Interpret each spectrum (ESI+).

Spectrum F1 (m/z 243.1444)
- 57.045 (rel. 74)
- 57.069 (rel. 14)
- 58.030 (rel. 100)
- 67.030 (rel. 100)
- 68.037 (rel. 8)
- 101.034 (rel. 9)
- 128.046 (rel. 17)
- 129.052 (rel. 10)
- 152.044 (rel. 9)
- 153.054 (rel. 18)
By mass alone: 67.030 C3H3N2+, 58.030 C2H4NO+, 57.069 C4H9+, 57.045 C2H5N2+. Tentative formulas, best first: C10H19N4O3+ (score 0.28, explains 78%). Retention 69 s.

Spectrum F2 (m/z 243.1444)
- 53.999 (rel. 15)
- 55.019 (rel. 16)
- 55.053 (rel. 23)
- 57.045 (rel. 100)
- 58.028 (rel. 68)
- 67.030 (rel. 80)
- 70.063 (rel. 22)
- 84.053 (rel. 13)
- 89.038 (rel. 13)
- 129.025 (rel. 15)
By mass alone: 67.030 C3H3N2+, 58.028 C2H4NO+, 57.045 C2H5N2+, 55.053 C4H7+, 55.019 C3H3O+. Tentative formulas, best first: C10H19N4O3+ (score 0.12, explains 62%). Retention 70 s.

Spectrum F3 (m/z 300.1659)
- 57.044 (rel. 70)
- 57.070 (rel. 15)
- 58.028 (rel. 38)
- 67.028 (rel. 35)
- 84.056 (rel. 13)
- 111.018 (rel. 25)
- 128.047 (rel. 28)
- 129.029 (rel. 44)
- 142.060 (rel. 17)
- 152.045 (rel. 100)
By mass alone: 111.018 C4H3N2O2+, 67.028 C3H3N2+, 58.028 C2H4NO+, 57.070 C4H9+, 57.044 C2H5N2+. Retention 68 s.

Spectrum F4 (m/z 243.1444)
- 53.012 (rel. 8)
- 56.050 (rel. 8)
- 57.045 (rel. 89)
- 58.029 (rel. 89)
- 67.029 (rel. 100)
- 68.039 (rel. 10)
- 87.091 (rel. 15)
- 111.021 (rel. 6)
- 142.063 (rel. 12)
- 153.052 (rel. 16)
By mass alone: 87.091 C4H11N2+, 67.029 C3H3N2+, 58.029 C2H4NO+, 57.045 C2H5N2+, 56.050 C3H6N+. Tentative formulas, best first: C10H19N4O3+ (score 0.27, explains 74%). Retention 69 s.

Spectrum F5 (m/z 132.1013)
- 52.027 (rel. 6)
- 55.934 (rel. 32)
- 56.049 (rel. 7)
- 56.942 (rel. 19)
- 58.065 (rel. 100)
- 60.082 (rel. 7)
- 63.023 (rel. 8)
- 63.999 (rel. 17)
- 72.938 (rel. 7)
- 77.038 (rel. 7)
C6H14NO2+; most likely C6H13NO2 as [M+H]+. No structure assigned. Class: Carboxylic acids and derivatives. Retention 65 s.
Peaks:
56.049: C3H6N+ (loss of C3H8O2)
58.065: C3H8N+ (loss of C3H6O2)
60.082: C3H10N+ (loss of C3H4O2)
63.023: C5H3+ (loss of CH11NO2)

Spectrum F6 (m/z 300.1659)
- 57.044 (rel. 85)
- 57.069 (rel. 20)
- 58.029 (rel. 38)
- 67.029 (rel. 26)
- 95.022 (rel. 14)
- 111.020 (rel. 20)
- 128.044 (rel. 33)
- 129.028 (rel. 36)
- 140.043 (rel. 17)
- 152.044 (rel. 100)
By mass alone: 67.029 C3H3N2+, 58.029 C2H4NO+, 57.069 C4H9+, 57.044 C2H5N2+. Retention 69 s.

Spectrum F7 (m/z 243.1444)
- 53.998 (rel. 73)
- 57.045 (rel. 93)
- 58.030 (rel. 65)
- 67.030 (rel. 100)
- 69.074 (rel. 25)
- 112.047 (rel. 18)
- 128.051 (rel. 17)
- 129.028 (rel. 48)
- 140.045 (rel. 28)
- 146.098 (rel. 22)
By mass alone: 67.030 C3H3N2+, 58.030 C2H4NO+, 57.045 C2H5N2+. Tentative formulas, best first: C10H19N4O3+ (score 0.26, explains 72%). Retention 70 s.

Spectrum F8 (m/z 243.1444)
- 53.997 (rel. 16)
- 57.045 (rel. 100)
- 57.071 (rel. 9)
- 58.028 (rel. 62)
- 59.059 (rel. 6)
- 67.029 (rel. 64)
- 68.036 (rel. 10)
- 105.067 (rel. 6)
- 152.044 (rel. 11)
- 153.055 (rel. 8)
By mass alone: 67.029 C3H3N2+, 58.028 C2H4NO+, 57.071 C4H9+, 57.045 C2H5N2+. Tentative formulas, best first: C10H19N4O3+ (score 0.26, explains 80%). Retention 68 s.

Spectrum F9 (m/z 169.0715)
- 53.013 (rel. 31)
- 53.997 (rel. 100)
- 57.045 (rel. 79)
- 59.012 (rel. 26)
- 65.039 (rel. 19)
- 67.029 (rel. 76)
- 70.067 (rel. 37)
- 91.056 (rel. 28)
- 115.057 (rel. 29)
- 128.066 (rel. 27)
Best ion formula, uncertain: C6H9N4O2+. Retention 70 s.
Peaks:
53.013: C2HN2+
53.997: C2NO+
57.045: C2H5N2+
59.012: C2H3O2+
67.029: C3H3N2+
70.067: C4H8N+ (loss of C2HN3O2)

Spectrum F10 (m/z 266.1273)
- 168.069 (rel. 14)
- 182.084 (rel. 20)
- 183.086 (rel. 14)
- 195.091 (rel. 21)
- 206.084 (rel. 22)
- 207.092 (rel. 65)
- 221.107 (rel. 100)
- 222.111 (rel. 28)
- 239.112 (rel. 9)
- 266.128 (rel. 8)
Best ion formula, uncertain: C16H16N3O+. Retention 62 s.
Peaks:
195.091: C13H11N2+ (loss of C3H5NO)
207.092: C14H11N2+ (loss of C2H5NO)
221.107: C15H13N2+ (loss of CH3NO)
266.128: C16H16N3O+ precursor

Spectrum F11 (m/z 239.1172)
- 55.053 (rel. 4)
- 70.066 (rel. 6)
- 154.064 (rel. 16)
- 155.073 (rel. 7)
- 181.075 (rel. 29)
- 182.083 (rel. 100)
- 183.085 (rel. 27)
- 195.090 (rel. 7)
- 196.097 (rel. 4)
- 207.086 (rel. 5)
[M+H]+ of C15H14N2O; best candidate, uncertain: 4-(5H-pyrido[4,3-b]indol-7-yl)butan-2-one, CC(=O)CCc1ccc2c(c1)[nH]c1ccncc12. Class: Indoles and derivatives. Retention 73 s.
Ranked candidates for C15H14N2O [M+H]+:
4-(5H-pyrido[4,3-b]indol-7-yl)butan-2-one, CC(=O)CCc1ccc2c(c1)[nH]c1ccncc12 (54%)
not listed (46%)
Peaks:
55.053: C4H7+
70.066: C4H8N+
154.064: C11H8N+ (loss of C4H7NO)
181.075: C12H9N2+ (loss of C3H6O)
195.090: C13H11N2+ (loss of C2H4O)

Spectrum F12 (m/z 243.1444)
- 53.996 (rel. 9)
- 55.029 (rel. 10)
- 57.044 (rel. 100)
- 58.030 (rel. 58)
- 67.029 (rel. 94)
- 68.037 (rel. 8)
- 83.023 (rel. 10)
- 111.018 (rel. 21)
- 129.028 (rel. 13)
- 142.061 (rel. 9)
By mass alone: 111.018 C4H3N2O2+, 83.023 C3H3N2O+, 67.029 C3H3N2+, 57.044 C2H5N2+, 55.029 C2H3N2+. Retention 69 s.

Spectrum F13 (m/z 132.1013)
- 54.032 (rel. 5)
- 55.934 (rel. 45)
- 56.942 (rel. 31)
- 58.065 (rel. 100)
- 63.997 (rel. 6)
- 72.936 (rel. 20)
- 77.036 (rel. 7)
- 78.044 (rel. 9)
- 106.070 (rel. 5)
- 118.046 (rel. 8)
C6H14NO2+; most likely C6H13NO2 as [M+H]+. No structure assigned. Class: Carboxylic acids and derivatives. Retention 65 s.
Peaks:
58.065: C3H8N+ (loss of C3H6O2)

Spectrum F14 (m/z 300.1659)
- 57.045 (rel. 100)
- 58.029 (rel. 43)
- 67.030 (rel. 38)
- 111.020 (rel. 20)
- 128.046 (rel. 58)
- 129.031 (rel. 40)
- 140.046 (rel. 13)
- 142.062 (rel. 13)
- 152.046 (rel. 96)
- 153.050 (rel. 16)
By mass alone: 67.030 C3H3N2+, 58.029 C2H4NO+, 57.045 C2H5N2+. Retention 69 s.

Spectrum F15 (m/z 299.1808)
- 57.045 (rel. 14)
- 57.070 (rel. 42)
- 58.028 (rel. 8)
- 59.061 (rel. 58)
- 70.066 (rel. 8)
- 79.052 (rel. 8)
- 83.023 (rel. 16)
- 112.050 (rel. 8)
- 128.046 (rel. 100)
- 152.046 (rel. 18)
By mass alone: 83.023 C3H3N2O+, 70.066 C4H8N+, 59.061 C2H7N2+, 58.028 C2H4NO+, 57.070 C4H9+, 57.045 C2H5N2+. Retention 74 s.

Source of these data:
Species named by the depositors: Marine sponges, algae and tunicates
Study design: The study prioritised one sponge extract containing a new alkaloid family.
Extract: n-BuOH partition of EtOH extract
Method: UPLC-QTOF MS/MS, Agilent 6545
Material: marine sponge n-BuOH extract
Project: Marine Specimens Lab
MassIVE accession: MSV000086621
